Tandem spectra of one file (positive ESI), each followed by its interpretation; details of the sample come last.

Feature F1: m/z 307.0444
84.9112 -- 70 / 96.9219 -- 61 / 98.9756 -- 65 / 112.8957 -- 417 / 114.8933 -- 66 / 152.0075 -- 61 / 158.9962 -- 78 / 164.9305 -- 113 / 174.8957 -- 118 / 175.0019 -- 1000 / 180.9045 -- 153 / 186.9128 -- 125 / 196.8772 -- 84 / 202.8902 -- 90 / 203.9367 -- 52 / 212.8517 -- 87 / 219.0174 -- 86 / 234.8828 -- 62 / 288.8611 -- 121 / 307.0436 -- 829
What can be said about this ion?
Likely inorganic or metal-containing ion. Confidence 0.65. tR 0.3 min.

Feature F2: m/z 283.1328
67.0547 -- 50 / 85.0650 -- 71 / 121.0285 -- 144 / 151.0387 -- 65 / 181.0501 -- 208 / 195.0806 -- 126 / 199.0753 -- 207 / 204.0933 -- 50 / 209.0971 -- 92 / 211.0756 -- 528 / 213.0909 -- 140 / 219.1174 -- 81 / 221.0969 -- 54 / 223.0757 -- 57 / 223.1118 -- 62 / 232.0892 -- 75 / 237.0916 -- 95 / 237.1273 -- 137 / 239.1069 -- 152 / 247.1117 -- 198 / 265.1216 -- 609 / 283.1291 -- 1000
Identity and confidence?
Neutral losses: H2O to 265.1216, 2 H2O to 247.1117, CH2O2 to 237.1273, C2H6O to 237.0916. By mass alone: 151.0387 C8H7O3+, 85.0650 C5H9O+, 67.0547 C5H7+. No formula scored well. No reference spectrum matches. tR 2.8 min.

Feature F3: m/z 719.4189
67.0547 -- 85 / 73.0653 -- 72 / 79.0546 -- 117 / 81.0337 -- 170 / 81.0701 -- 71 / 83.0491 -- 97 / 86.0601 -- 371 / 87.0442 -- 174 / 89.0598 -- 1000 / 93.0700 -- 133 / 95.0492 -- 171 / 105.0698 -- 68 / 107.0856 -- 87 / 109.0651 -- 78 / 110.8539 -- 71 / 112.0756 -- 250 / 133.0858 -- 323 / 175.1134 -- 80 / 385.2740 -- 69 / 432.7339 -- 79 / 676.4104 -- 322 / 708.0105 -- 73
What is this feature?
By mass alone: 133.0858 C6H13O3+, 112.0756 C6H10NO+, 89.0598 C4H9O2+, 87.0442 C4H7O2+, 86.0601 C4H8NO+. No formula scored well. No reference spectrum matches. tR 2.8 min.

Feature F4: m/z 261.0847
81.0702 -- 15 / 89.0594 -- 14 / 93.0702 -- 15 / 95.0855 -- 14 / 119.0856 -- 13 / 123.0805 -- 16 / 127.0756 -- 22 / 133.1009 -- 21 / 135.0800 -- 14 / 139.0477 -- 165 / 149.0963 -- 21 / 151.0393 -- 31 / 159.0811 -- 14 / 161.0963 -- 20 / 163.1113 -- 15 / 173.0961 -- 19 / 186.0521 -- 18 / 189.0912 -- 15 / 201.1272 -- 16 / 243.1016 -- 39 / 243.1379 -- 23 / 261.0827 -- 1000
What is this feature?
Neutral losses: C2H5NO2 to 186.0521. By mass alone: 127.0756 C7H11O2+, 123.0805 C8H11O+, 93.0702 C7H9+, 89.0594 C4H9O2+, 81.0702 C6H9+. No formula scored well. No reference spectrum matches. tR 2.8 min.

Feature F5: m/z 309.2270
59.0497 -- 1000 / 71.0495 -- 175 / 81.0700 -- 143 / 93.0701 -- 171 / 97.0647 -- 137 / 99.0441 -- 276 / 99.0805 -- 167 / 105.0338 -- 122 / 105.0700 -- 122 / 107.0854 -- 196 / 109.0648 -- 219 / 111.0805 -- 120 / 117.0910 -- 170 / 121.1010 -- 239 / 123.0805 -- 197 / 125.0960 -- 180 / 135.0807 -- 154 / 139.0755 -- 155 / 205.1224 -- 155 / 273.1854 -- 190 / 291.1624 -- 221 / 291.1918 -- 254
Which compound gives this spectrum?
Likely formula C15H32O6 ([M+H]+, ion C15H33O6+). A better scan would help confirm this. Confidence 0.93. tR 3.1 min.
Possible structures for C15H32O6 [M+H]+ (probability): PPG (5), CC(O)COC(C)COC(C)COC(C)COC(C)CO 0.10; none of these 0.90

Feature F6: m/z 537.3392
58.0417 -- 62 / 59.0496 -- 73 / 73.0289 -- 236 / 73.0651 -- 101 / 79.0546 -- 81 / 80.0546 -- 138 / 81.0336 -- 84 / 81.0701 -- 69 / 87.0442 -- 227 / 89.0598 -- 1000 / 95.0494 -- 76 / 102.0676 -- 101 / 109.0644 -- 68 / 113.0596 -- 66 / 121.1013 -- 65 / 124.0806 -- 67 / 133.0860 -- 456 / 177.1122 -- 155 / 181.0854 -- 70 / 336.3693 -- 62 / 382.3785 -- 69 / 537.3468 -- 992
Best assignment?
By mass alone: 133.0860 C6H13O3+, 89.0598 C4H9O2+, 87.0442 C4H7O2+, 73.0651 C4H9O+, 73.0289 C3H5O2+. Ranked ion formulas (unconfirmed): C28H50NaO8+ (score 0.12, explains 84%). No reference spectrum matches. tR 3.7 min.

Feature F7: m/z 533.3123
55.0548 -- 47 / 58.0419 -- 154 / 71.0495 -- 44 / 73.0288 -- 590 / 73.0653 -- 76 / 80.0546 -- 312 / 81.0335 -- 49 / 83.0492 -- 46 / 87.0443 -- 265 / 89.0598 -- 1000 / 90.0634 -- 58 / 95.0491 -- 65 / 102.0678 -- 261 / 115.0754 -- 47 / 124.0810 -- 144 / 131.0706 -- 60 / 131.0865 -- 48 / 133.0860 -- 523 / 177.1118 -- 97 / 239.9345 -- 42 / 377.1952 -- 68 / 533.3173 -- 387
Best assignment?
By mass alone: 133.0860 C6H13O3+, 89.0598 C4H9O2+, 87.0443 C4H7O2+, 73.0653 C4H9O+, 73.0288 C3H5O2+. Ranked ion formulas (unconfirmed): C30H45O8+ (score 0.23, explains 82%). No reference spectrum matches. tR 3.8 min.

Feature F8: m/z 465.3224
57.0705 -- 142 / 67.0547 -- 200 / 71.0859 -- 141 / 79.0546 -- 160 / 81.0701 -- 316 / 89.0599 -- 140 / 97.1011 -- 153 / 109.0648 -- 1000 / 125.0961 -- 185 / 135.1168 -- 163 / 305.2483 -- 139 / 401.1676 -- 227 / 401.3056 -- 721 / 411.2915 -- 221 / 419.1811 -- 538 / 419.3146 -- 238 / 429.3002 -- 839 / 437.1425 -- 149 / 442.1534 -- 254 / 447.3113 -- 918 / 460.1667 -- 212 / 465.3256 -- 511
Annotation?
Neutral losses: H2O to 447.3113, 3 H2O to 411.2915, CH2O2 + H2O to 401.3056. Ranked ion formulas (unconfirmed): C27H45O6+ (score 0.74, explains 72%). If C27H45O6+: fragments: 447.3113 C27H43O5+, 429.3002 C27H41O4+, 419.3146 C26H43O4+, 401.3056 C26H41O3+, 109.0648 C7H9O+, 81.0701 C6H9+. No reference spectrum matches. tR 5.2 min.

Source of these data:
Sample origin: Homo sapiens
Mass spectrometer: Q Exactive
Preparation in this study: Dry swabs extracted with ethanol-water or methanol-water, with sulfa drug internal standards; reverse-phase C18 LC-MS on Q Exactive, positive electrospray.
This injection: method: C18 reverse phase, positive ESI, Q Exactive; clinical group: Staphylococcus aureus device infection; extract: methanol-water (4:1); material: saliva swab; time: day 12; treatment: bacteriophage therapy with antibiotics
Dataset: Bacteriophage
Keywords: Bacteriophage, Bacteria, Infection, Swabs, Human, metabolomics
